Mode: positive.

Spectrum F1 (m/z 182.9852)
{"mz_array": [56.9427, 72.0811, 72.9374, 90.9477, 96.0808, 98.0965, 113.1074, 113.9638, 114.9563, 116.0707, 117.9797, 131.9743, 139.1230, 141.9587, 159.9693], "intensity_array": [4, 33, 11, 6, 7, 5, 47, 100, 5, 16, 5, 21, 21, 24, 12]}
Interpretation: Reads as inorganic or metal-containing ion. (p = 0.80). Observed at 5.0 min.

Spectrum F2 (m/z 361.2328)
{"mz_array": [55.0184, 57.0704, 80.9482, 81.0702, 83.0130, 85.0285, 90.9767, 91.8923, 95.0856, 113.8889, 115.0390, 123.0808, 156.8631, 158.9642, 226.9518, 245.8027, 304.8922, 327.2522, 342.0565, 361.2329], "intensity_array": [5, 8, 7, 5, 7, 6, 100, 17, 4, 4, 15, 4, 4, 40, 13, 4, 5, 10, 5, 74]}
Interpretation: Small ions: 115.0390 C5H7O3+, 85.0285 C4H5O2+, 83.0130 C4H3O2+. Observed at 4.9 min.

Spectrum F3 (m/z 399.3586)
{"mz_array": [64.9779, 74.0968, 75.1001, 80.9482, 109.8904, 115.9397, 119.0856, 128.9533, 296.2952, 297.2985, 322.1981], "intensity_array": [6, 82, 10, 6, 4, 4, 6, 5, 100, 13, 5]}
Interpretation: [M+H]+ of C23H46N2O3; probably pendecamaine, CCCCCCCCCCCCCCCC(=O)NCCC[N+](C)(C)CC(=O)[O-] or a near isomer. Class: Carboxylic acids and derivatives. (p = 0.79). Observed at 5.0 min.
Annotated peaks: 74.0968 C4H12N+; 119.0856 C9H11+; 296.2952 C19H38NO+
Chance of each structure for C23H46N2O3 [M+H]+: 79% pendecamaine, CCCCCCCCCCCCCCCC(=O)NCCC[N+](C)(C)CC(=O)[O-]; 21% other

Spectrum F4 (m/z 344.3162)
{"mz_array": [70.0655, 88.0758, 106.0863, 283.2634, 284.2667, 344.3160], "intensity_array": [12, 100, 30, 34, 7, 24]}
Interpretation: [M+H]+ of C20H41NO3; a weak lead is N,N-bis(2-hydroxyethyl)hexadecanamide, CCCCCCCCCCCCCCCC(=O)N(CCO)CCO or something close to it. Class: Fatty Acyls. (p = 0.65). Observed at 5.1 min.
Annotated peaks: 70.0655 C4H8N+; 88.0758 C4H10NO+; 106.0863 C4H12NO2+; 283.2634 C18H35O2+; 344.3160 C20H42NO3+ (precursor)
Chance of each structure for C20H41NO3 [M+H]+: 65% N,N-bis(2-hydroxyethyl)hexadecanamide, CCCCCCCCCCCCCCCC(=O)N(CCO)CCO; 4% 2-(2-hydroxyethylamino)ethyl hexadecanoate, CCCCCCCCCCCCCCCC(=O)OCCNCCO (in silico); 31% other

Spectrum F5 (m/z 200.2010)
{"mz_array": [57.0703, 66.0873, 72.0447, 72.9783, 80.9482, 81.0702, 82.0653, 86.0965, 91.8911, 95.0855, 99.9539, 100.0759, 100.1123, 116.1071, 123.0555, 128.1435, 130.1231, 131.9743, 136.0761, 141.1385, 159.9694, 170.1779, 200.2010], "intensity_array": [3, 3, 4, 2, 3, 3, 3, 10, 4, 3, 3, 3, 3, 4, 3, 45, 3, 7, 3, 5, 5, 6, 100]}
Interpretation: Ion C12H26NO+, likely [M+H]+ of C12H25NO; structure open. (p = 0.70). Observed at 4.9 min.
Annotated peaks: 57.0703 C4H9+; 72.0447 C3H6NO+; 81.0702 C6H9+; 82.0653 C5H8N+; 86.0965 C5H12N+; 95.0855 C7H11+; 100.0759 C5H10NO+; 100.1123 C6H14N+; 116.1071 C6H14NO+; 128.1435 C8H18N+; 130.1231 C7H16NO+; 200.2010 C12H26NO+ (precursor)

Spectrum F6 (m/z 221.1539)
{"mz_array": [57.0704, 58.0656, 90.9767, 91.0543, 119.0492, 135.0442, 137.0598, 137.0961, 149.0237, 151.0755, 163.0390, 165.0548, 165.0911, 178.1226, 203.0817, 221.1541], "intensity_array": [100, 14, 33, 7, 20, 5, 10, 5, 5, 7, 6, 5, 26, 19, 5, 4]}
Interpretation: [M+H]+ of C14H20O2, probably 2,6-Di-tert-butyl-1,4-benzoquinone, CC(C)(C)C1=CC(=O)C=C(C(C)(C)C)C1=O. (p = 0.82). Observed at 5.1 min.
Annotated peaks: 57.0704 C4H9+ (*C(C)(C)C); 91.0543 C7H7+; 119.0492 C8H7O+; 135.0442 C8H7O2+; 137.0598 C8H9O2+; 137.0961 C9H13O+; 151.0755 C9H11O2+; 165.0911 C10H13O2+ (*C1=CC(=O)C=C(C(C)(C)C)C1=O); 221.1541 C14H21O2+ (precursor)
Chance of each structure for C14H20O2 [M+H]+: 82% 2,6-Di-tert-butyl-1,4-benzoquinone, CC(C)(C)C1=CC(=O)C=C(C(C)(C)C)C1=O; 7% CC(C)(C)C1=CC(=O)C(C(C)(C)C)=CC1=O; 11% other

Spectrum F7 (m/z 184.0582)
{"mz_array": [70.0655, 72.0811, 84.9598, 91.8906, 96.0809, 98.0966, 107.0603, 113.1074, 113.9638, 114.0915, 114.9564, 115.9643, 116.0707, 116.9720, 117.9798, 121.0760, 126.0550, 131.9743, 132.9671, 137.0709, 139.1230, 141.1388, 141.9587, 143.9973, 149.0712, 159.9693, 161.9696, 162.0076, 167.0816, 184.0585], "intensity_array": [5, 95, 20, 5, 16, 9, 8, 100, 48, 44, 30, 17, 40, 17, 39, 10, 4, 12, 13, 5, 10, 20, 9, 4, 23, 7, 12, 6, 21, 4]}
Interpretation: Ion formula probably C6H11NNaO4+. Much of the strong signal is not assigned to this ion. Observed at 5.1 min.

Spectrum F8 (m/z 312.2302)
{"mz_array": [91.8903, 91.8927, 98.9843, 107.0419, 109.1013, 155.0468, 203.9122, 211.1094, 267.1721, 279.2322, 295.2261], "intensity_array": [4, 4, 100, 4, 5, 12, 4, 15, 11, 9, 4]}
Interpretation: Ion formula probably C14H35NO4P+. Class: Organic phosphoric acids and derivatives. (p = 0.72). Observed at 5.1 min.
Annotated peaks: 98.9843 H4O4P+; 109.1013 C8H13+; 155.0468 C4H12O4P+; 211.1094 C8H20O4P+; 267.1721 C12H28O4P+
Chance of each structure for C14H31O4P [M+NH4]+: 11% dibutyl hexyl phosphate, CCCCCCOP(=O)(OCCCC)OCCCC; 4% butyl ethyl octyl phosphate, CCCCCCCCOP(=O)(OCC)OCCCC; 85% other

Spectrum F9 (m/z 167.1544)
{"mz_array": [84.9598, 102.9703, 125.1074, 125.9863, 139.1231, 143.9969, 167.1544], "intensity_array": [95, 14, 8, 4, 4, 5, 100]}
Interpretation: Ion formula probably C10H19N2+. Possibly formed in the source. Much of the strong signal is not assigned to this ion. Observed at 5.1 min.

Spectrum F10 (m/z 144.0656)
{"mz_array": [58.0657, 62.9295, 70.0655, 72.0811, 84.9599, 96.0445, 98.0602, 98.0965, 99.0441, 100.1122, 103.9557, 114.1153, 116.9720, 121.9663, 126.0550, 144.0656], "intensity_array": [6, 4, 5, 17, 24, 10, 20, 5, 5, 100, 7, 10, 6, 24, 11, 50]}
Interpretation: Composition C6H10NO3+; not identified further. Another ion of the same compound would help confirm this. Much of the strong signal is not assigned to this ion. Observed at 5.1 min.

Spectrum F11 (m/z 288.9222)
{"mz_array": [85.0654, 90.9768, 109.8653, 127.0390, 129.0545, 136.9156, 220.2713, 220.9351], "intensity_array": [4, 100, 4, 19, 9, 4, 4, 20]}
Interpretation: Reads as inorganic or metal-containing ion. (p = 0.80). Observed at 5.2 min.

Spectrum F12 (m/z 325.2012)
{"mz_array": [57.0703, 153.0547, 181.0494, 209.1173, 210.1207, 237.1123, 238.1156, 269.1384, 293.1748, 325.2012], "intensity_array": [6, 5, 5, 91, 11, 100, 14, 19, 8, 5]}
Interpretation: Ion C18H29O5+, likely [M+H]+ of C18H28O5; structure open. (p = 0.83). Observed at 5.0 min.
Annotated peaks: 57.0703 C4H9+; 153.0547 C8H9O3+; 181.0494 C9H9O4+; 209.1173 C12H17O3+; 237.1123 C13H17O4+; 269.1384 C14H21O5+; 293.1748 C17H25O4+; 325.2012 C18H29O5+ (precursor)

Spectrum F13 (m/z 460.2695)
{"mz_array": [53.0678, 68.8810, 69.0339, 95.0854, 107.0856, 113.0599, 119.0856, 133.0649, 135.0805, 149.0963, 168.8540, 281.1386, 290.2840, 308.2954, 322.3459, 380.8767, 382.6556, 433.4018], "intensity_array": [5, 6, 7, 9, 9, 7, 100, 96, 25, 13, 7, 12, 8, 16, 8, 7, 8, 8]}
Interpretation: Ion C26H38NO6+, likely [M+NH4]+ of C26H34O6; structure open. (p = 0.79). Observed at 5.0 min.
Annotated peaks: 69.0339 C4H5O+; 95.0854 C7H11+; 107.0856 C8H11+; 113.0599 C6H9O2+; 119.0856 C9H11+; 133.0649 C9H9O+; 135.0805 C9H11O+; 149.0963 C10H13O+; 281.1386 C15H21O5+

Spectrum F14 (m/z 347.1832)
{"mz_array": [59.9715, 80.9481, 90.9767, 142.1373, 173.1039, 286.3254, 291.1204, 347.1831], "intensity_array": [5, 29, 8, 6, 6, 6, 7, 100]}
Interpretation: Ion formula probably C18H28NaO5+. Another ion of the same compound would help confirm this. Observed at 5.0 min.

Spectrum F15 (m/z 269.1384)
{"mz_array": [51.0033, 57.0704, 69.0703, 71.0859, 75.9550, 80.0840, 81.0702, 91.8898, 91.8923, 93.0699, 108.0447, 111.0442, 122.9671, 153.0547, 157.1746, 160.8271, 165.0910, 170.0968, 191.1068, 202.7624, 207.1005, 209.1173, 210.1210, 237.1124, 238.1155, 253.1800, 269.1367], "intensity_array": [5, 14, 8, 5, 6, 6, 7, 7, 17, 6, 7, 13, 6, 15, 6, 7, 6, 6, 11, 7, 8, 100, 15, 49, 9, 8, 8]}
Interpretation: Ion formula probably C14H21O5+. (p = 0.59). Observed at 5.0 min.
Annotated peaks: 57.0704 C4H9+; 69.0703 C5H9+; 71.0859 C5H11+; 81.0702 C6H9+; 93.0699 C7H9+; 111.0442 C6H7O2+; 153.0547 C8H9O3+; 165.0910 C10H13O2+; 191.1068 C12H15O2+; 209.1173 C12H17O3+; 237.1124 C13H17O4+; 269.1367 C14H21O5+ (precursor)

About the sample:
Organism: Homo sapiens
Mass spectrometer: Q Exactive
Study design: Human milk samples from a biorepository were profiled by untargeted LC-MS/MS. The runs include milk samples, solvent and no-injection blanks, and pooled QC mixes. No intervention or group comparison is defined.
This injection: material: human milk
Accession: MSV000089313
